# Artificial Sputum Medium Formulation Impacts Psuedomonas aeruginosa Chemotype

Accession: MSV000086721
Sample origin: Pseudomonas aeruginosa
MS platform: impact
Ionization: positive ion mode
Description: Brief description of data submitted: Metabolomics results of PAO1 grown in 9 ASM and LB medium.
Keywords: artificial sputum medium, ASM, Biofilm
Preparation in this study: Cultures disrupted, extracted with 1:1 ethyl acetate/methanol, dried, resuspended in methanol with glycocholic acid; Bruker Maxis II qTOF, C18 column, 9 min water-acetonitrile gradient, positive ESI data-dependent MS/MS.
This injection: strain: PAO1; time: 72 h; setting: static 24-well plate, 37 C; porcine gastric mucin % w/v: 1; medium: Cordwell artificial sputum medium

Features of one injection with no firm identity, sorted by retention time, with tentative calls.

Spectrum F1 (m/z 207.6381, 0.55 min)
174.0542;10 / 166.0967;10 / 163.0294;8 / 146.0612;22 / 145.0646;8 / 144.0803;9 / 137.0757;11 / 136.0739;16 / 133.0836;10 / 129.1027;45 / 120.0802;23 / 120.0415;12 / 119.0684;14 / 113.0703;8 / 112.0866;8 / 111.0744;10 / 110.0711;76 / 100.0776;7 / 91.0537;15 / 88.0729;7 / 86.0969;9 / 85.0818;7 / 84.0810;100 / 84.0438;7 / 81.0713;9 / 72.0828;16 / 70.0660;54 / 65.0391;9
No annotation.

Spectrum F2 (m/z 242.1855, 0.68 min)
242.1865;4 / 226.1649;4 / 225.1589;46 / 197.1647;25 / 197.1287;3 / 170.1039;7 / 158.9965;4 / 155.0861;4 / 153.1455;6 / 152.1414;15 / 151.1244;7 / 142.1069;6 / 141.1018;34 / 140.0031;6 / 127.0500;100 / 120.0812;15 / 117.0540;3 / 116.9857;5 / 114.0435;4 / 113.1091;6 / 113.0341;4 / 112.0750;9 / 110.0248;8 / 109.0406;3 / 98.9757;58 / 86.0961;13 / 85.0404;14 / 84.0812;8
Neutral losses: NH3 to 225.1589, CH3NO to 197.1647. Small ions: 141.1018 C7H13N2O+, 127.0500 C5H7N2O2+, 86.0961 C5H12N+, 84.0812 C5H10N+.

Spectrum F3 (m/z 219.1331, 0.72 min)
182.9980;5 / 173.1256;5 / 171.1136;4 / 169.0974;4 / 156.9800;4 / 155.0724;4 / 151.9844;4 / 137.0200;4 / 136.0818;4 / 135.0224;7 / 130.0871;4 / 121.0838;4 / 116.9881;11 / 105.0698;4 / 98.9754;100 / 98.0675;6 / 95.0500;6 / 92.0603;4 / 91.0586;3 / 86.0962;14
Composition C9H19N2O4+; not identified further. This scan alone may not settle the call. Some main peaks are unassigned, so the spectrum may be mixed.

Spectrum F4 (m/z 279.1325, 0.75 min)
226.0967;3 / 208.0926;4 / 186.0313;14 [C11H6O3+•] / 176.9876;13 / 161.0075;4 / 158.9955;22 / 138.0894;3 / 137.0774;10 / 136.0751;100 [C8H10NO+] / 132.1059;4 / 129.1014;6 [C6H13N2O+] / 125.9865;5 / 124.0885;13 / 119.0474;11 / 118.0677;5 / 117.0777;3 / 116.9869;9 / 116.0701;27 [C5H10NO2+] / 112.0497;4 / 110.0657;4 / 99.9799;5 / 98.9752;91 / 98.0504;4 / 95.0615;3 / 92.0544;5 / 91.0536;16 [C7H7+] / 71.0676;4 / 70.0282;3
Tentatively tyrosyl-proline, NC(Cc1ccc(O)cc1)C(=O)N1CCCC1C(=O)O or a related isomer (C14H18N2O4, [M+H]+). (p = 0.66).
Structure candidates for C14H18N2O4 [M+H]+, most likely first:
- tyrosyl-proline, NC(Cc1ccc(O)cc1)C(=O)N1CCCC1C(=O)O, p=66%
- something else, p=34%

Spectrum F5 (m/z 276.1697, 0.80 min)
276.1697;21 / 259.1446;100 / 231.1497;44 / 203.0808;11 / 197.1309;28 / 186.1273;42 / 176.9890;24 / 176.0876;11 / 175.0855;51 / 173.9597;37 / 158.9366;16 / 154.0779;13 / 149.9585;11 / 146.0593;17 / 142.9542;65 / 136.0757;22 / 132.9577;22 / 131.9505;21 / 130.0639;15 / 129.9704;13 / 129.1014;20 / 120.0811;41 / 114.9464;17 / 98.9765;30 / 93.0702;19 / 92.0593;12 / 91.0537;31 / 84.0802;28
Composition C15H22N3O2+; not identified further. This scan alone may not settle the call.

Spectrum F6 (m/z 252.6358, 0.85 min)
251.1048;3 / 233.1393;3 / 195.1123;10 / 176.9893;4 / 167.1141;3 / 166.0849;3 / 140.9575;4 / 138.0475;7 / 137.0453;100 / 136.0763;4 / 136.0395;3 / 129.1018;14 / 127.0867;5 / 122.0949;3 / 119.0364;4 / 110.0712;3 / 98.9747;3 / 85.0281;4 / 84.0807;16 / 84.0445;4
No confident match or formula.

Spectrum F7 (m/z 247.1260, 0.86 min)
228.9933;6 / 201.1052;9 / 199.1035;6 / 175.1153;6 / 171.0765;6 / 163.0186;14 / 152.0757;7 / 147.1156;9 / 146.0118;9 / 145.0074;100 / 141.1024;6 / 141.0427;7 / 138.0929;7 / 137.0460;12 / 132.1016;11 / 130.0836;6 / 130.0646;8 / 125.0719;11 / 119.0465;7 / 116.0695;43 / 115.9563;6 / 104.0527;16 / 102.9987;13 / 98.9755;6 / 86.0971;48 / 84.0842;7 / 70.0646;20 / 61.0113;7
Small ions: 147.1156 C11H15+, 132.1016 C6H14NO2+, 130.0646 C9H8N+, 116.0695 C5H10NO2+, 70.0646 C4H8N+.

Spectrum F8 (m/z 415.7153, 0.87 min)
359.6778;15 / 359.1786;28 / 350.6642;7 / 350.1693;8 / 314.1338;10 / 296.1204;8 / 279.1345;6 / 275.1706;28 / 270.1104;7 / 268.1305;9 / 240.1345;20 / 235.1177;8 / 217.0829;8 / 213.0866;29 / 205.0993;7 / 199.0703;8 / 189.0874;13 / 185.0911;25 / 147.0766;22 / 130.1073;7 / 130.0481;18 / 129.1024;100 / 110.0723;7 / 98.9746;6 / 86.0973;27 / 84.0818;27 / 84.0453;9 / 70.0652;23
Small ions: 129.1024 C6H13N2O+, 70.0652 C4H8N+.
